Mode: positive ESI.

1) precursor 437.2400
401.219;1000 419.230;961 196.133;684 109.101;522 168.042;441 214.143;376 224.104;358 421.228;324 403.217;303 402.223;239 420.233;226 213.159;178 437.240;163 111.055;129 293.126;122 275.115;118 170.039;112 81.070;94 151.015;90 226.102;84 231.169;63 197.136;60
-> Precursor loses H2O to 419.230, 2 H2O to 401.219. Small ions: 111.055 C5H7N2O+, 109.101 C8H13+, 81.070 C6H9+. It comes off at 465 s.

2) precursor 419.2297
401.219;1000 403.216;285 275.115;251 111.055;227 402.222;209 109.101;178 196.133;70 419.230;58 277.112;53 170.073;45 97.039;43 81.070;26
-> Precursor loses H2O to 401.219. Small ions: 111.055 C5H7N2O+, 109.101 C8H13+. It comes off at 465 s.

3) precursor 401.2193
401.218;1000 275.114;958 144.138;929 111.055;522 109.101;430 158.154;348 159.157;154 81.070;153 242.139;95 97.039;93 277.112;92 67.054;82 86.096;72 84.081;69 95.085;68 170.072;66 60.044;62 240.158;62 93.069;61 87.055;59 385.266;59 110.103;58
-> Small ions: 111.055 C5H7N2O+, 109.101 C8H13+, 81.070 C6H9+. It comes off at 465 s.

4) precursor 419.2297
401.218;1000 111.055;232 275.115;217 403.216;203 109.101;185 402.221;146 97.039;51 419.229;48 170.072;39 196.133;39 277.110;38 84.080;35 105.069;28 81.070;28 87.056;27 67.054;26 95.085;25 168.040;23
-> Precursor loses H2O to 401.218. Candidate ion formulas, none certain: C26H31N2O3+, score 0.54. If C26H31N2O3+: peaks explained: 401.218 C26H29N2O2+, 275.115 C18H15N2O+, 111.055 C5H7N2O+, 109.101 C8H13+, 97.039 C4H5N2O+. It comes off at 466 s.

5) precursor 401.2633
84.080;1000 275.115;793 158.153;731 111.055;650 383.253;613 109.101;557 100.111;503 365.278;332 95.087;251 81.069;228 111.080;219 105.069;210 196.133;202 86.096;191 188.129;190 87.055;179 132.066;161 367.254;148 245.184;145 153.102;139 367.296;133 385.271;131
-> Precursor loses H2O to 383.253. Fragment formulas: 383.253 C20H35N2O5+, 158.153 C9H20NO+, 111.055 C5H7N2O+, 109.101 C8H13+, 100.111 C6H14N+, 84.080 C5H10N+. Ion C20H37N2O6+, likely [M+H]+ of C20H36N2O6; structure open. (p = 0.77). It comes off at 467 s.
Possible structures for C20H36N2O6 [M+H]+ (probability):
0.38 CC(C)CCCCC(=O)NC(CO)C(=O)NC(CC(C)C)C(=O)C1(CO)CO1
0.62 not listed

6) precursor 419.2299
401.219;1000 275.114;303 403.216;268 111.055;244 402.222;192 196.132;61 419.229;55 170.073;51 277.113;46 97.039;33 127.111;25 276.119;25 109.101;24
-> Precursor loses H2O to 401.219. Small ions: 111.055 C5H7N2O+. It comes off at 468 s.

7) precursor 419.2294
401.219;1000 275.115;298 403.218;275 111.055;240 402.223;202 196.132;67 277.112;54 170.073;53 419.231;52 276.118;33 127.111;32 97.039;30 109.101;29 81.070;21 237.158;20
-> Precursor loses H2O to 401.219. Small ions: 111.055 C5H7N2O+. It comes off at 469 s.

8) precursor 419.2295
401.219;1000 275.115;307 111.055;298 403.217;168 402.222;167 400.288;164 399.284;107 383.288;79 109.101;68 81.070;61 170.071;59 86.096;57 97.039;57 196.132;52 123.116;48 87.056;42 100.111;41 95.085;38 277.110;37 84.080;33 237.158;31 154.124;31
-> Precursor loses H2O to 401.219. Small ions: 111.055 C5H7N2O+, 109.101 C8H13+, 81.070 C6H9+. It comes off at 470 s.

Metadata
Source: Streptomyces sp. BRA-346
Instrument: ESI-qQTOF Impact II
Sample: dose: 100 uM; medium: A1 medium; treatment: procaine
Study: Streptomyces sp. BRA-346 ChemicalElicitation
